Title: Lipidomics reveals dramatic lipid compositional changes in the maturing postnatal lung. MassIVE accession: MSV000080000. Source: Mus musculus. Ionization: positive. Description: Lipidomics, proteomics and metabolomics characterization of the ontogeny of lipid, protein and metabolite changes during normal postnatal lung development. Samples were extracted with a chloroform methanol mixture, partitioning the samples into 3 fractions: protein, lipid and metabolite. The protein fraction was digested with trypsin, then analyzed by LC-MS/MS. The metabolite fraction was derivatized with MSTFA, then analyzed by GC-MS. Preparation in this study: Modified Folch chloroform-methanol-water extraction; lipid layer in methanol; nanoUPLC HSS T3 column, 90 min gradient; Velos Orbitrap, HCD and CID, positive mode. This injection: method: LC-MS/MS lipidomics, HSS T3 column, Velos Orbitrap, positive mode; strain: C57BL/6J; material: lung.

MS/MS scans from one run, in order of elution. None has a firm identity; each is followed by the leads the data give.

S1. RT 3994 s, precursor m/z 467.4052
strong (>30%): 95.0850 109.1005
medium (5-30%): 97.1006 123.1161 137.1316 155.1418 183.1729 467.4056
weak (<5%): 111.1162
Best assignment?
Ion formula probably C29H55O4+. Class: Glycerolipids. Estimated probability 0.66.
Assigned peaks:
  m/z 467.4056 precursor
  m/z 183.1729 C12H23O+
  m/z 155.1418 C10H19O+
  m/z 137.1316 C10H17+
  m/z 123.1161 C9H15+
  m/z 111.1162 C8H15+
  m/z 109.1005 C8H13+
  m/z 97.1006 C7H13+
  m/z 95.0850 C7H11+

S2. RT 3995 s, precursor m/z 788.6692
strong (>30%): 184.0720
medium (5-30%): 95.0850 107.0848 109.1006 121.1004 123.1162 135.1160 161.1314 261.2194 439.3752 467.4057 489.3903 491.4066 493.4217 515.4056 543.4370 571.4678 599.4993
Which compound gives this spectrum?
Fragments with one fitting formula: 161.1314 C12H17+, 135.1160 C10H15+, 123.1162 C9H15+, 121.1004 C9H13+, 109.1006 C8H13+, 107.0848 C8H11+, 95.0850 C7H11+.

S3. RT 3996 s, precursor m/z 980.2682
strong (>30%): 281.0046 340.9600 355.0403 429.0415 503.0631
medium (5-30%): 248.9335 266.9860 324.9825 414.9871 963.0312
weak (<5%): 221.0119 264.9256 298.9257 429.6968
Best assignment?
Reads as siloxane background ion. A better scan would help confirm this. Estimated probability 0.93.

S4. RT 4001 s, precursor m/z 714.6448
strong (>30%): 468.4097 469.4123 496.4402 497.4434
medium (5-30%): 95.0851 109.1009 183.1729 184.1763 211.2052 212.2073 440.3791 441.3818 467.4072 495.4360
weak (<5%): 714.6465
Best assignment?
Fragments with one fitting formula: 109.1009 C8H13+, 95.0851 C7H11+.

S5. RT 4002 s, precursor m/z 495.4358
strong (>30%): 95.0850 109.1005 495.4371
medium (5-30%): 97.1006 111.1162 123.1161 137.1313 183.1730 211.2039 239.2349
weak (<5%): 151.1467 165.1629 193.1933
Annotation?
Ion formula probably C31H59O4+.
Assigned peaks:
  m/z 495.4371 precursor
  m/z 239.2349 C16H31O+
  m/z 211.2039 C14H27O+
  m/z 193.1933 C14H25+
  m/z 183.1730 C12H23O+
  m/z 165.1629 C12H21+
  m/z 151.1467 C11H19+
  m/z 137.1313 C10H17+
  m/z 123.1161 C9H15+
  m/z 111.1162 C8H15+
  m/z 109.1005 C8H13+
  m/z 97.1006 C7H13+
  m/z 95.0850 C7H11+

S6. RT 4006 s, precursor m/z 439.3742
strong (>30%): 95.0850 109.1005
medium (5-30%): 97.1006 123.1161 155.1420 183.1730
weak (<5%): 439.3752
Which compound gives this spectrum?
Ion formula probably C27H51O4+. Class: Glycerolipids. Estimated probability 0.80.
Assigned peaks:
  m/z 439.3752 precursor
  m/z 183.1730 C12H23O+
  m/z 155.1420 C10H19O+
  m/z 123.1161 C9H15+
  m/z 109.1005 C8H13+
  m/z 97.1006 C7H13+
  m/z 95.0850 C7H11+

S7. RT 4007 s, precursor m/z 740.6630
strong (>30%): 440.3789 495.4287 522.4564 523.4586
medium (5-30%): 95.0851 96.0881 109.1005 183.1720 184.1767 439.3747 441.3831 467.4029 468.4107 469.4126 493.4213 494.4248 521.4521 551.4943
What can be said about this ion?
Fragments with one fitting formula: 109.1005 C8H13+, 95.0851 C7H11+.

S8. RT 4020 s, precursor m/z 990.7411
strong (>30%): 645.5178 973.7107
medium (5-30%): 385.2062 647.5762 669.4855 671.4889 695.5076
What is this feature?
C65H100NO6+; most likely C65H96O6 as [M+NH4]+. No structure assigned. Class: Glycerolipids. A better scan would help confirm this. Estimated probability 0.91.
Assigned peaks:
  m/z 695.5076 C43H69NO6+•
  m/z 671.4889 C44H65NO4+•
  m/z 669.4855 C45H65O4+
  m/z 645.5178 C44H69O3+

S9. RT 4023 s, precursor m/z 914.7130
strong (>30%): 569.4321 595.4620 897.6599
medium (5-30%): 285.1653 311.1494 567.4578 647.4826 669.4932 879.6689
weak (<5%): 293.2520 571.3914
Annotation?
Ion formula probably C59H96NO6+.

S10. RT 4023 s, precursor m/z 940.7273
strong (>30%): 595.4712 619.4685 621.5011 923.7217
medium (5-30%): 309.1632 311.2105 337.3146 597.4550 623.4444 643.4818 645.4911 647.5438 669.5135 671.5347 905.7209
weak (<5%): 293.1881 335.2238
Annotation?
Ion formula probably C61H98NO6+. Estimated probability 0.74.
Assigned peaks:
  m/z 905.7209 C61H95NO4+•
  m/z 671.5347 C46H71O3+
  m/z 647.5438 C40H73NO5+•
  m/z 645.4911 C39H67NO6+•
  m/z 623.4444 C43H59O3+
  m/z 621.5011 C45H65O+
  m/z 619.4685 C41H63O4+
  m/z 309.1632 C24H21+
  m/z 293.1881 C21H25O+

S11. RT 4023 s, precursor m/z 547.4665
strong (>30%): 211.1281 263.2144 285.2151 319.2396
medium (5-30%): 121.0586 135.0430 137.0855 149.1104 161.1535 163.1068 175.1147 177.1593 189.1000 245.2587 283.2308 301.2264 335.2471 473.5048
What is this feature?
Composition C35H63O4+; not identified further. A better scan would help confirm this. Some main peaks are unassigned, so the spectrum may be mixed.

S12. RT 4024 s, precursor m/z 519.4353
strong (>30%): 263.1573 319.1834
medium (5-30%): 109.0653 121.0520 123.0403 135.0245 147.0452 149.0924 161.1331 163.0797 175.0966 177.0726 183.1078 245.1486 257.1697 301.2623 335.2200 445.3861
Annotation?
Composition C33H59O4+; not identified further. A better scan would help confirm this. Some main peaks are unassigned, so the spectrum may be mixed.

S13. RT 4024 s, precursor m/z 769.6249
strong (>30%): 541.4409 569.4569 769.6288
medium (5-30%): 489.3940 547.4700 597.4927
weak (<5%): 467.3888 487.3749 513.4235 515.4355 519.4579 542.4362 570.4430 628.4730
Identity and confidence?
Ion formula probably C47H86NaO6+.

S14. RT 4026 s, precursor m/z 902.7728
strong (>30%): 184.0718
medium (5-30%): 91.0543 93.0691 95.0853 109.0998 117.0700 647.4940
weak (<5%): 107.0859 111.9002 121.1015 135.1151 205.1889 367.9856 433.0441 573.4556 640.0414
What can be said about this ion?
Fragments with one fitting formula: 117.0700 C9H9+, 109.0998 C8H13+, 95.0853 C7H11+, 93.0691 C7H9+, 91.0543 C7H7+.

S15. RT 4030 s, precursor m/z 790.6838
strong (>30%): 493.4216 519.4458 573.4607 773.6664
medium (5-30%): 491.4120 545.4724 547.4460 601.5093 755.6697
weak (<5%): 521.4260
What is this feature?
Ion formula probably C49H92NO6+. A better scan would help confirm this.

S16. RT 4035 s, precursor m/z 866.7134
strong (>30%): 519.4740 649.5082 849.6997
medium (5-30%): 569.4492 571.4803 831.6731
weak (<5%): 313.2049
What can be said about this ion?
Ion formula probably C55H96NO6+.

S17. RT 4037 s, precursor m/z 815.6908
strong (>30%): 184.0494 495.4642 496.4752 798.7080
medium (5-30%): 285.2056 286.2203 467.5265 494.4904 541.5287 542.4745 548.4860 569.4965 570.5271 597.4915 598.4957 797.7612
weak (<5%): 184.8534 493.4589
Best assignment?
Ion formula probably C51H92NO6+. The selected precursor is its M+1 isotope peak.

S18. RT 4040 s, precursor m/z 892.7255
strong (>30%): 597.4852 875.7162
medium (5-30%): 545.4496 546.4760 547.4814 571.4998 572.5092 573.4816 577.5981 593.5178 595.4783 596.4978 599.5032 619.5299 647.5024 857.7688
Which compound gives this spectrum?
Composition C57H98NO6+; not identified further. Class: Glycerolipids. A better scan would help confirm this. Estimated probability 0.98.
Assigned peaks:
  m/z 647.5024 C43H67O4+
  m/z 597.4852 C39H65O4+
  m/z 595.4783 C35H65NO6+•
  m/z 573.4816 C37H65O4+
  m/z 547.4814 C39H63O+
  m/z 546.4760 C39H62O+•

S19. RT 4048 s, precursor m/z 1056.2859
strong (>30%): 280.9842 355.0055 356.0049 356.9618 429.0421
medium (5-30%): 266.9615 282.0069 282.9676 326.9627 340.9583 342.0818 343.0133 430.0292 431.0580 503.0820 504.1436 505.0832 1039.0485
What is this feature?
Reads as siloxane background ion. A better scan would help confirm this. Estimated probability 0.93.

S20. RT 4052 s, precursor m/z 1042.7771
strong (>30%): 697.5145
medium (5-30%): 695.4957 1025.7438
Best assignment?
C69H104NO6+; most likely C69H100O6 as [M+NH4]+. No structure assigned. Class: Glycerolipids. A better scan would help confirm this. Estimated probability 0.80.
Assigned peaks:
  m/z 697.5145 C47H69O4+
  m/z 695.4957 C47H67O4+

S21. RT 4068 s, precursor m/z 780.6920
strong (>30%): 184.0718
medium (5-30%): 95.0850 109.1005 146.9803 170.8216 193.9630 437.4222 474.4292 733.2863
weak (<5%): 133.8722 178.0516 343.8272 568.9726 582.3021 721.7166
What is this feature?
Fragments with one fitting formula: 109.1005 C8H13+, 95.0850 C7H11+.

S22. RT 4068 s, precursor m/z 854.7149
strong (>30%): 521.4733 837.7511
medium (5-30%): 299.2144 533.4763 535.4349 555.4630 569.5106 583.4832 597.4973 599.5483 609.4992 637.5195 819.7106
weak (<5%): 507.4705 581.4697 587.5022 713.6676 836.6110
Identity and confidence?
Ion formula probably C54H96NO6+.

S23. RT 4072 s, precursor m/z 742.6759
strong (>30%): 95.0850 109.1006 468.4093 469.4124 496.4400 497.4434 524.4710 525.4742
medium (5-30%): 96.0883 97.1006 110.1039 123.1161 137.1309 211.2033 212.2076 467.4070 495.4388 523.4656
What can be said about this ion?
Fragments with one fitting formula: 137.1309 C10H17+, 123.1161 C9H15+, 109.1006 C8H13+, 97.1006 C7H13+, 95.0850 C7H11+.

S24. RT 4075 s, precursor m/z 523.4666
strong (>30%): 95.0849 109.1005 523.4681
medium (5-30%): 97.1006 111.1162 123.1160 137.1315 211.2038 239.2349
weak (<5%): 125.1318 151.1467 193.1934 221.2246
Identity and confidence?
Ion formula probably C33H63O4+.
Assigned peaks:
  m/z 523.4681 precursor
  m/z 239.2349 C16H31O+
  m/z 221.2246 C16H29+
  m/z 211.2038 C14H27O+
  m/z 193.1934 C14H25+
  m/z 151.1467 C11H19+
  m/z 137.1315 C10H17+
  m/z 125.1318 C9H17+
  m/z 123.1160 C9H15+
  m/z 111.1162 C8H15+
  m/z 109.1005 C8H13+
  m/z 97.1006 C7H13+
  m/z 95.0849 C7H11+

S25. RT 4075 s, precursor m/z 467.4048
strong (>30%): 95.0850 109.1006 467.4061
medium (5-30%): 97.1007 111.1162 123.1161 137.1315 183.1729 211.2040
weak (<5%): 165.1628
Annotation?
Ion formula probably C29H55O4+. Class: Glycerolipids. Estimated probability 0.66.
Assigned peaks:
  m/z 467.4061 precursor
  m/z 211.2040 C14H27O+
  m/z 183.1729 C12H23O+
  m/z 165.1628 C12H21+
  m/z 137.1315 C10H17+
  m/z 123.1161 C9H15+
  m/z 111.1162 C8H15+
  m/z 109.1006 C8H13+
  m/z 97.1007 C7H13+
  m/z 95.0850 C7H11+
